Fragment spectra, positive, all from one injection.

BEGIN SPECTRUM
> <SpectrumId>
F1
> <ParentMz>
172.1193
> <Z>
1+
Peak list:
[69.0700:4]
[70.0652:100] "C4H8N+"
[71.0685:3]
[84.0444:2]
[84.9597:5]
[86.0964:5]
[99.0441:2]
[112.0757:23]
[112.0869:81] "C5H10N3+ (CH4N2O lost)"
[113.0709:5] "C5H9N2O+ (CH5N3 lost)"
[113.0902:3]
[128.0230:3]
[130.0863:3]
[149.9404:4]
[172.1193:36] "precursor"
END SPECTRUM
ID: C6H14N5O+; most likely C6H13N5O as [M+H]+. No structure assigned. Confidence 0.73. Retention 21 s.

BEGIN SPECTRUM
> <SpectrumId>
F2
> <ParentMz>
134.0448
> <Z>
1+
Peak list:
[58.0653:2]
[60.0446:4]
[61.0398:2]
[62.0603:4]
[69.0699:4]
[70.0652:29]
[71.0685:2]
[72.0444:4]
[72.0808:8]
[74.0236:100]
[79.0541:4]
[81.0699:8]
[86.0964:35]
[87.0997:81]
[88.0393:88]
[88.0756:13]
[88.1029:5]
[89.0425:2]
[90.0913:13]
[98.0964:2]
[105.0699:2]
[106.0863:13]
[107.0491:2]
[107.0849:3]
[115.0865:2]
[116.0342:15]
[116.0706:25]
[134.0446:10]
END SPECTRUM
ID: Tentatively Aspartic acid, NC(CC(=O)O)C(=O)O or a related isomer (C4H7NO4, [M+H]+). Retention 22 s.

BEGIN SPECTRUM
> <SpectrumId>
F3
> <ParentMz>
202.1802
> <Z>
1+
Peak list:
[55.0545:8] "C4H7+"
[57.0338:10] "C3H5O+"
[62.0602:9] "C2H8NO+"
[70.0652:4] "C4H8N+"
[83.0491:15] "C5H7O+"
[84.0444:3] "C4H6NO+"
[86.0600:3] "C4H8NO+"
[86.0964:3] "C5H12N+"
[100.0757:8] "C5H10NO+"
[101.0597:41] "C5H9O2+"
[102.0913:29] "C5H12NO+"
[111.0440:52]
[123.0804:5]
[125.0598:3]
[128.0706:5]
[129.0546:47]
[132.9693:5]
[139.0754:4]
[142.0863:4]
[147.0651:18]
[150.9798:3]
[156.0652:3]
[157.0859:4]
[160.9642:3]
[161.0022:3]
[178.9747:5]
[184.0960:3]
[202.1801:100] "precursor"
END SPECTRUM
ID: The ion is C11H24NO2+. Confidence 0.95. Retention 23 s.

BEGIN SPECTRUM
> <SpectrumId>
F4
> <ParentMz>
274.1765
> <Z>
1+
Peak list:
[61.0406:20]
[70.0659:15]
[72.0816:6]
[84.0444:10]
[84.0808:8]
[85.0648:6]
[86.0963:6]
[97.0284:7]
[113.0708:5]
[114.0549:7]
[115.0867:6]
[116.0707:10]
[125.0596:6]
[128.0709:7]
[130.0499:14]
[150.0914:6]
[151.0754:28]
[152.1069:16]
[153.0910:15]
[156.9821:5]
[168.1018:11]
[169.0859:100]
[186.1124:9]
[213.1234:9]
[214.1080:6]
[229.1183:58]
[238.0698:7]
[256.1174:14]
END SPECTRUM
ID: Losses from the precursor: C2H7N to 229.1183. Small ions: 152.1069 C9H14NO+, 151.0754 C9H11O2+, 150.0914 C9H12NO+, 130.0499 C5H8NO3+, 128.0709 C6H10NO2+, 125.0596 C7H9O2+, 116.0707 C5H10NO2+, 115.0867 C5H11N2O+, 114.0549 C5H8NO2+, 97.0284 C5H5O2+, 86.0963 C5H12N+, 85.0648 C5H9O+, 84.0808 C5H10N+, 84.0444 C4H6NO+. Retention 24 s.

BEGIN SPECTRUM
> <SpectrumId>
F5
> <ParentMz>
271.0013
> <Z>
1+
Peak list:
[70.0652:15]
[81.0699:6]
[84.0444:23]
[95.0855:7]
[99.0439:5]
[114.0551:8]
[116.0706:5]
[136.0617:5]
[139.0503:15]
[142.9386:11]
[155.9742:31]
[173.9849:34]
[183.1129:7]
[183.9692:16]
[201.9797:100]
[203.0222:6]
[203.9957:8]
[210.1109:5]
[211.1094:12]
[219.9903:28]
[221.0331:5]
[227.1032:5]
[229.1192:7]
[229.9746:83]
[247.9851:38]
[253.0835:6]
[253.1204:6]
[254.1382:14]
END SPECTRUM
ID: Small ions: 70.0652 C4H8N+. Retention 25 s.

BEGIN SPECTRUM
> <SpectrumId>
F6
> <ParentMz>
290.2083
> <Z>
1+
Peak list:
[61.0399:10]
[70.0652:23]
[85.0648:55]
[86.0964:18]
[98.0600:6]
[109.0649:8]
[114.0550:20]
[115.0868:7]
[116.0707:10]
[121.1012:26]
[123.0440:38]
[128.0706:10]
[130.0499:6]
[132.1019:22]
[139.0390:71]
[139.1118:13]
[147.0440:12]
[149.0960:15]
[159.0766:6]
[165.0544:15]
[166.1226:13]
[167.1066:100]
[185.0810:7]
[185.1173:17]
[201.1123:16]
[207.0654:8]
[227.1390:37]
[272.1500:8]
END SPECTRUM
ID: Small ions: 166.1226 C10H16NO+, 159.0766 C6H11N2O3+, 139.1118 C9H15O+, 132.1019 C6H14NO2+, 130.0499 C5H8NO3+, 128.0706 C6H10NO2+, 121.1012 C9H13+, 116.0707 C5H10NO2+, 115.0868 C5H11N2O+, 114.0550 C5H8NO2+, 109.0649 C7H9O+, 98.0600 C5H8NO+, 86.0964 C5H12N+, 85.0648 C5H9O+, 70.0652 C4H8N+. Retention 26 s.

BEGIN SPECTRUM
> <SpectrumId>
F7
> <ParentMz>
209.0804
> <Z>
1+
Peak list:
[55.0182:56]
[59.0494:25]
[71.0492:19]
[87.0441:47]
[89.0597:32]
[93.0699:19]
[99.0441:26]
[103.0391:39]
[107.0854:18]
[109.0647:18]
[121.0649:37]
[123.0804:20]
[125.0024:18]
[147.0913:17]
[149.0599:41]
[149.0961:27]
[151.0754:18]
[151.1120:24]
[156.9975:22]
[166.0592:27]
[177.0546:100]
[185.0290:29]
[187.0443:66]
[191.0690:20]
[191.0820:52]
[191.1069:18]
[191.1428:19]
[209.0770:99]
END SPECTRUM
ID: Losses from the precursor: H2O to 191.0690, CH4O to 177.0546, C2H4O2 to 149.0599, C3H2O3 to 123.0804. Small ions: 151.0754 C9H11O2+, 149.0961 C10H13O+, 123.0804 C8H11O+, 121.0649 C8H9O+, 109.0647 C7H9O+, 107.0854 C8H11+, 103.0391 C4H7O3+, 99.0441 C5H7O2+, 93.0699 C7H9+, 89.0597 C4H9O2+, 87.0441 C4H7O2+, 71.0492 C4H7O+, 59.0494 C3H7O+, 55.0182 C3H3O+. Retention 26 s.

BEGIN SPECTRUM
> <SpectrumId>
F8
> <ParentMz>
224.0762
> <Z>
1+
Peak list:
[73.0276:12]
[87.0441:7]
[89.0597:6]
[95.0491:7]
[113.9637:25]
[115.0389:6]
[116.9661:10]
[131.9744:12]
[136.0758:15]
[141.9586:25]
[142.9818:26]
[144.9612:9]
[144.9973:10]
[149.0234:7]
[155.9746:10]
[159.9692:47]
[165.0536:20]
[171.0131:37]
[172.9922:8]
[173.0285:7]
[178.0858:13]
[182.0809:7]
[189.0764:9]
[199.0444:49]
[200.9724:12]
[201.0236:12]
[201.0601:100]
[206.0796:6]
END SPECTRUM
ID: Ion formula probably C7H14NO7+. This ion alone may not settle the call. Much of the strong signal is not assigned to this ion. Retention 26 s.

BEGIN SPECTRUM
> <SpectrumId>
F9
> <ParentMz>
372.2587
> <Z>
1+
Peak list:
[70.0652:13]
[73.0284:5] "C3H5O2+"
[86.0964:8]
[87.0441:6] "C4H7O2+"
[89.0597:100] "C4H9O2+"
[90.0629:4]
[132.1018:10]
[133.0859:84] "C6H13O3+"
[134.0894:5]
[142.9388:11]
[173.0924:6]
[177.1120:25] "C8H17O4+"
[184.0734:4]
[185.0123:5]
[203.0226:30]
[216.9779:7]
[218.9957:8]
[221.0330:19]
[221.1386:5]
[239.1486:6] "C10H23O6+"
[275.0215:5]
[283.1756:5] "C12H27O7+ (C4H11NO lost)"
[285.0245:5]
[293.0320:5]
[327.2014:77] "C14H31O8+ (C2H7N lost)"
[328.2051:8]
[331.0694:21]
[372.2585:13] "precursor"
END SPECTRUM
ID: C16H38NO8+; most likely C16H34O8 as [M+NH4]+. No structure assigned. Class: Organooxygen compounds. Confidence 0.83. Retention 27 s.
Candidates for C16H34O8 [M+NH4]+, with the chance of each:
  CCOCCOCCOCCOCCOCCOCCOCCO, p=0.30
  CCC(O)COCCOCCOCCOCCOCCOCCO, p=0.05
  none of these, p=0.65

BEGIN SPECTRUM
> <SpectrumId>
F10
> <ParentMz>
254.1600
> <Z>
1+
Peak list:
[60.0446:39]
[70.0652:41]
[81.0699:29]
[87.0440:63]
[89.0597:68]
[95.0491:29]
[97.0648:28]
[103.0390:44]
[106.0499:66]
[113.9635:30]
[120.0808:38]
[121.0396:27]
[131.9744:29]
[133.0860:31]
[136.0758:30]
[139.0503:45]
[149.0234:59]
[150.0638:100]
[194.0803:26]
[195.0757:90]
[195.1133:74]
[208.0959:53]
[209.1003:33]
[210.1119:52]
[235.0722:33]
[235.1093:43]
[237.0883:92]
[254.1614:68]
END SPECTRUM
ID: Ion formula probably C10H24NO6+. A better scan would help confirm this. Retention 27 s.

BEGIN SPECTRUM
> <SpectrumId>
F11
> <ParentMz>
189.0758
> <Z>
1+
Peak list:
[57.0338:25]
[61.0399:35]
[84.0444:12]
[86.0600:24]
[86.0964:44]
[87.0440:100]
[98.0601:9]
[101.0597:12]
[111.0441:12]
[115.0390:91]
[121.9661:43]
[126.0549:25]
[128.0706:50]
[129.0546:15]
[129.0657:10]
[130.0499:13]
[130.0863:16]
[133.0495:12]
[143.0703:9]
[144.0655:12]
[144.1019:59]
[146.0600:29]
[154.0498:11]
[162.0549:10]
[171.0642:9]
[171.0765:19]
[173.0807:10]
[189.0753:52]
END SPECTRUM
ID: Losses from the precursor: C2H4O2 to 129.0546, C5H8O4 to 57.0338. Small ions: 144.0655 C6H10NO3+, 143.0703 C7H11O3+, 133.0495 C5H9O4+, 130.0499 C5H8NO3+, 129.0657 C5H9N2O2+, 129.0546 C6H9O3+, 128.0706 C6H10NO2+, 126.0549 C6H8NO2+, 115.0390 C5H7O3+, 111.0441 C6H7O2+, 101.0597 C5H9O2+, 98.0601 C5H8NO+, 87.0440 C4H7O2+, 86.0600 C4H8NO+, 84.0444 C4H6NO+, 57.0338 C3H5O+. Retention 27 s.

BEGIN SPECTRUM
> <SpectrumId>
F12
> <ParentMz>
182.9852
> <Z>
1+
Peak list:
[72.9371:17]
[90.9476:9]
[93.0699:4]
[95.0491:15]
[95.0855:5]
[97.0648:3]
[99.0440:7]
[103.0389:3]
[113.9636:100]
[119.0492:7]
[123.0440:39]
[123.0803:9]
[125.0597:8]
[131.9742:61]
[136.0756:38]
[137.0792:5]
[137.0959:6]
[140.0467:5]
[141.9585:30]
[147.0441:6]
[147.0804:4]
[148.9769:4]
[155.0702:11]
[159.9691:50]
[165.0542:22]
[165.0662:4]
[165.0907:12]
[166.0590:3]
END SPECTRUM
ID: Likely iron adduct ion: FeC5H7N2O2+. Confidence 0.88. Retention 28 s.

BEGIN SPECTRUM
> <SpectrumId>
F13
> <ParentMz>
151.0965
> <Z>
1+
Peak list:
[59.0494:3]
[70.0652:2]
[81.0699:3]
[87.0039:3]
[88.0042:3]
[88.0230:4]
[88.0757:3]
[89.0596:100] "C4H9O2+ (C2H6O2 lost)"
[90.0629:3]
[91.0541:5]
[95.0491:2]
[95.0855:7]
[97.0094:2]
[99.0033:4]
[105.0698:7]
[106.0368:2]
[107.0491:5]
[107.0702:5] "C4H11O3+ (C2H4O lost)"
[109.0648:4]
[110.0600:4]
[122.0192:4]
[123.0803:12]
[124.0756:2]
[128.0191:5]
[132.1019:10]
[133.0648:5]
[133.0857:3]
[151.0964:3] "precursor"
END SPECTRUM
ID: Tentatively Triethylene glycol, OCCOCCOCCO (C6H14O4, [M+H]+). Confidence 0.51. Retention 29 s.
Candidates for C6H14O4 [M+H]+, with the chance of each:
  Triethylene glycol, OCCOCCOCCO, p=0.51
  none of these, p=0.49

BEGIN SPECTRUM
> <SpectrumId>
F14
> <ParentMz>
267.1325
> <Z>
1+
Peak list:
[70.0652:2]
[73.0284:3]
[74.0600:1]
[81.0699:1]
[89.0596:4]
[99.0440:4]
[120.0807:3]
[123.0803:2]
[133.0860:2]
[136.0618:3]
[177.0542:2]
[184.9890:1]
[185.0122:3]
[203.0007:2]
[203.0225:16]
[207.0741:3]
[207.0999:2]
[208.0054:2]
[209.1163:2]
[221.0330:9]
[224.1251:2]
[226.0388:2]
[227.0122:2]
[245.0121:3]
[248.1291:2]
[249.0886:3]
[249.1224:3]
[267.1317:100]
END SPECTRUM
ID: Losses from the precursor: H2O to 249.1224. Small ions: 136.0618 C5H6N5+, 133.0860 C6H13O3+, 123.0803 C8H11O+, 120.0807 C8H10N+, 99.0440 C5H7O2+, 89.0596 C4H9O2+, 81.0699 C6H9+, 74.0600 C3H8NO+, 73.0284 C3H5O2+, 70.0652 C4H8N+. Retention 31 s.

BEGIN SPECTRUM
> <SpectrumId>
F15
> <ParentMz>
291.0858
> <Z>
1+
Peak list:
[70.0652:6]
[85.0648:19] "C5H9O+"
[97.0285:4] "C5H5O2+"
[101.0598:5] "C5H9O2+"
[106.0498:4]
[111.0440:8] "C6H7O2+"
[114.0549:18]
[118.0862:4]
[121.1012:9]
[123.0440:49] "C7H7O2+"
[128.0706:7]
[129.0545:5] "C6H9O3+"
[139.0390:100] "C7H7O3+"
[139.1117:4]
[147.0440:15] "C9H7O2+"
[149.0962:6]
[165.0546:21] "C9H9O3+"
[166.1224:4]
[167.1066:33]
[168.1107:5]
[171.1015:4]
[173.0808:33]
[185.1174:6]
[195.1229:6]
[201.1122:10]
[207.0652:11] "C11H11O4+ (C4H4O2 lost)"
[227.1386:12]
[291.0880:11] "precursor"
END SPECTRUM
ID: Likely epicatechin, Oc1cc(O)c2c(c1)OC(c1ccc(O)c(O)c1)C(O)C2 or a close isomer (C15H14O6, [M+H]+). Confidence 0.87. Retention 31 s.
Candidates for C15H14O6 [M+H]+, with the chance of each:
  epicatechin, Oc1cc(O)c2c(c1)OC(c1ccc(O)c(O)c1)C(O)C2, p=0.47
  Oc1cc(O)c(CC2OC2c2ccc(O)c(O)c2)c(O)c1, p=0.07
  none of these, p=0.46

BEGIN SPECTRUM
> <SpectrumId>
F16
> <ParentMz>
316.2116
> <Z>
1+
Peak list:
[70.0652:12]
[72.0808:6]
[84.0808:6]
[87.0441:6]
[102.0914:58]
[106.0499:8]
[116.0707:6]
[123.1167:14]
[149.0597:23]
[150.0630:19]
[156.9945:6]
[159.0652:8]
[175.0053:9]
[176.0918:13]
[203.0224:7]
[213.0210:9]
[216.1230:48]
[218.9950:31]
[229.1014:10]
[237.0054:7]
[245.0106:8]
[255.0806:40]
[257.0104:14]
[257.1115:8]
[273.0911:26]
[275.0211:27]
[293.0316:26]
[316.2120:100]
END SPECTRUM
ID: C16H30NO5+; most likely C16H29NO5 as [M+H]+. No structure assigned. Retention 32 s.

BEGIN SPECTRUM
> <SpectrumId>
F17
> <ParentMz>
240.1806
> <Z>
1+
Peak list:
[89.0597:75] "C4H9O2+"
[90.0630:4]
[107.0703:5] "C4H11O3+ (piece *OCCOCCO)"
[133.0859:38]
[134.0890:3]
[151.0964:4] "C6H15O4+ (piece *OCCOCCOCCO)"
[177.1124:6] "C8H17O4+ (C2H9NO lost)"
[195.1227:100] "C8H19O5+ (C2H7N lost)"
[196.1259:5]
END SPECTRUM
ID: [M+NH4]+ of C10H22O5, probably 3,6,9,12-Tetraoxatetradecan-1-ol, CCOCCOCCOCCOCCO. Class: Organooxygen compounds. Confidence 0.73. Retention 32 s.
Candidates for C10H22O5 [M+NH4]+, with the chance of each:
  3,6,9,12-Tetraoxatetradecan-1-ol, CCOCCOCCOCCOCCO, p=0.73
  none of these, p=0.27

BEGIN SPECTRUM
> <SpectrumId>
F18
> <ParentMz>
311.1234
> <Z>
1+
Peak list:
[70.0651:7] "C4H8N+"
[73.0284:6] "C3H5O2+"
[84.0444:11] "C4H6NO+"
[89.0595:6] "C4H9O2+"
[95.0491:6] "C6H7O+"
[99.0440:5] "C5H7O2+"
[109.0649:6] "C7H9O+"
[120.0807:5] "C8H10N+"
[121.0397:14] "C6H5N2O+"
[123.0441:7] "C7H7O2+"
[127.0752:5] "C7H11O2+"
[130.0501:6] "C5H8NO3+"
[136.0757:36] "C8H10NO+"
[137.0598:6] "C8H9O2+"
[139.0502:29] "C6H7N2O2+"
[147.0441:4] "C9H7O2+"
[165.0546:41] "C9H9O3+"
[166.0854:5] "C9H12NO2+"
[182.0811:37] "C9H12NO3+"
[211.0439:4]
[237.1600:8]
[246.1605:5]
[264.1704:18]
[275.1027:5] "C14H15N2O4+ (2 H2O lost)"
[292.1191:10]
[293.1133:35] "C14H17N2O5+ (H2O lost)"
[294.0983:6]
[311.1239:100] "precursor"
END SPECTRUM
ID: Tentatively Glutamyltyrosine, NC(CCC(=O)NC(Cc1ccc(O)cc1)C(=O)O)C(=O)O (C14H18N2O6, [M+H]+). Confidence 0.52. Retention 34 s.
Candidates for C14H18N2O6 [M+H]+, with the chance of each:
  Glutamyltyrosine, NC(CCC(=O)NC(Cc1ccc(O)cc1)C(=O)O)C(=O)O, p=0.52
  alpha-Glutamyl-Tyrosine, NC(CCC(=O)O)C(=O)NC(Cc1ccc(O)cc1)C(=O)O, p=0.08
  none of these, p=0.40

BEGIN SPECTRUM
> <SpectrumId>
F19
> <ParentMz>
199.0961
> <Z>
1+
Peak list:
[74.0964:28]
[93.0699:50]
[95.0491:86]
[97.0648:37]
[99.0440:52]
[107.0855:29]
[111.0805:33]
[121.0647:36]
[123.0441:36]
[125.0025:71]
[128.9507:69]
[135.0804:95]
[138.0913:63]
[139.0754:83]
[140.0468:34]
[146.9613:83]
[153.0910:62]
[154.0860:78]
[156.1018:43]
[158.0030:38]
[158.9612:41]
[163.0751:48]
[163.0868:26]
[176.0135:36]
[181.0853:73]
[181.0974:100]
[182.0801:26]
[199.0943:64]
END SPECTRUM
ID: Losses from the precursor: H2O to 181.0853, CH2O2 to 153.0910, C2H4O2 to 139.0754, CH2O2 + H2O to 135.0804. Small ions: 154.0860 C8H12NO2+, 138.0913 C8H12NO+, 135.0804 C9H11O+, 123.0441 C7H7O2+, 121.0647 C8H9O+, 111.0805 C7H11O+, 107.0855 C8H11+, 99.0440 C5H7O2+, 97.0648 C6H9O+, 95.0491 C6H7O+, 93.0699 C7H9+. Retention 35 s.

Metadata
Source given for the study: built environment
Instrument: Q Exactive
Extract: 50% ethanol
Setting: office building
Method: C18 positive ESI Q Exactive Plus
Surface location: stair_handrail
Material: metal surface swab
Data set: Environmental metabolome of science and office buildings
